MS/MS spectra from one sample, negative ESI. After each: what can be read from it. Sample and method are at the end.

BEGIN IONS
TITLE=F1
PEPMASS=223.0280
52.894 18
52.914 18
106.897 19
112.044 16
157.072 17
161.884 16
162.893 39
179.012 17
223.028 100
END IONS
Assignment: Reads as inorganic or metal-containing ion. Confidence 0.65. RT 1232 s. Collision energy 30.

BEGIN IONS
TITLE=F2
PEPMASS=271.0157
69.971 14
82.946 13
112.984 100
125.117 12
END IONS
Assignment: Reads as inorganic or metal-containing ion. Confidence 0.65. RT 1245 s. Collision energy 30.

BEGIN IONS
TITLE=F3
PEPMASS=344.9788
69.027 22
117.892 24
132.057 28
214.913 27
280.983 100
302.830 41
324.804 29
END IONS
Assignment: Reads as inorganic or metal-containing ion. Confidence 0.65. RT 1228 s. Collision energy 30.

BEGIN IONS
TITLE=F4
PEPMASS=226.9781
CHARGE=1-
68.995 16
112.984 100 C2F3O2-
210.995 17
211.008 9
END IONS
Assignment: Tentative composition C4HF6O4-. Confidence 0.70. RT 1220 s. Collision energy 30.

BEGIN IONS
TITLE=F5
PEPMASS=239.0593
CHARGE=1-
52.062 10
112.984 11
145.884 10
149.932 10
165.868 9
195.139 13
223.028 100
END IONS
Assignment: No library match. Candidate ion formulas, none certain: C8H15O6S- 0.23. The spectrum may be mixed. RT 1241 s. Collision energy 30.

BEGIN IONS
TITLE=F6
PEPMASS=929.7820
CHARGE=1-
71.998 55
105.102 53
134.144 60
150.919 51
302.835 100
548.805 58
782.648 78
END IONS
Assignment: Tentative composition C58H105O8-. Much of the strong signal is not assigned to this ion. RT 1239 s. Collision energy 30.

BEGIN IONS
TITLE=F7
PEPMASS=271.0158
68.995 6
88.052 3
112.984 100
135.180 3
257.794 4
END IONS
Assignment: Reads as inorganic or metal-containing ion. Confidence 0.65. RT 1235 s. Collision energy 30.

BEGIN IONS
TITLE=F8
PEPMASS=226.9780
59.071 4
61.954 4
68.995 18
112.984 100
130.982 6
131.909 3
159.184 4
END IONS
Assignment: Reads as inorganic or metal-containing ion. This scan alone may not settle the call. Confidence 0.78. RT 1241 s. Collision energy 30.

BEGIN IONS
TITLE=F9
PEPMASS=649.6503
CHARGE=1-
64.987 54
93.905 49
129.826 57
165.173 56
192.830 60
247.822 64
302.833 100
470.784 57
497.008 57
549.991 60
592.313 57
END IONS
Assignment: Reads as inorganic or metal-containing ion. Confidence 0.65. RT 1229 s. Collision energy 30.

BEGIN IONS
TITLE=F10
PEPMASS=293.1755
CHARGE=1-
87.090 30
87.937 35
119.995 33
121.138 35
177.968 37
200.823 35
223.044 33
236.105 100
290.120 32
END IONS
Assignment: Tentative composition C17H25O4-. Much of the strong signal is not assigned to this ion. RT 1233 s. Collision energy 30.

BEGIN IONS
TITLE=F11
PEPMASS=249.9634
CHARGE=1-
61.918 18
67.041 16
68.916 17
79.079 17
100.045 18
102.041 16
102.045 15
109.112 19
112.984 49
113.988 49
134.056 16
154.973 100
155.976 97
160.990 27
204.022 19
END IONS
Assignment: Reads as inorganic or metal-containing ion. This scan alone may not settle the call. Confidence 0.78. The spectrum may be mixed. RT 1250 s. Collision energy 30.

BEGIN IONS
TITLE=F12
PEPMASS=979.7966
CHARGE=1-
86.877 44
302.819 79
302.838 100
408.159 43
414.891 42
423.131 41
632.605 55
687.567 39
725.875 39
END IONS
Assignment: Tentative composition C62H107O8-. Much of the strong signal is not assigned to this ion. RT 1240 s. Collision energy 30.

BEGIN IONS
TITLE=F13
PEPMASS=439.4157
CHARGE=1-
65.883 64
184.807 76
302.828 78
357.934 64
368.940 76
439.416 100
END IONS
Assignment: Tentative composition C28H55O3-. This scan alone may not settle the call. Much of the strong signal is not assigned to this ion. RT 1247 s. Collision energy 30.

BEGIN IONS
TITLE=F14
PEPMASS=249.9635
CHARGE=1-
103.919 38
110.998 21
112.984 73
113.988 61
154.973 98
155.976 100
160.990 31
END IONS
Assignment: Reads as inorganic or metal-containing ion. Confidence 0.80. The spectrum may be mixed. RT 1223 s. Collision energy 30.

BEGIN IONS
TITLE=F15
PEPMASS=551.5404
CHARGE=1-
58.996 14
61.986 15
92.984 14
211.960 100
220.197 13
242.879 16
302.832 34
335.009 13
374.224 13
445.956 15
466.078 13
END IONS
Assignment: Reads as inorganic or metal-containing ion. Confidence 0.65. RT 1221 s. Collision energy 30.

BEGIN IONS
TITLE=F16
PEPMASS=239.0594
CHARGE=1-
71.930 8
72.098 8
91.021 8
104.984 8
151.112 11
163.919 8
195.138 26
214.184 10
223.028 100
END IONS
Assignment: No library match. Candidate ion formulas, none certain: C8H15O6S- 0.13. RT 1221 s. Collision energy 30.

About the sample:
Instrument: Thermo Q Exactive HF-X Orbitrap
Method: data-dependent MS2, negative mode
Run type: pooled QC
Sample: material: Hep3B Cells; chromatography: Reversed phase; Thermo Accucore C30 (150 x 2.1mm,2.6um)
Dataset: Hep3B PNPLA3 wild type and PNPLA3(I148M) lipidomics
Accession: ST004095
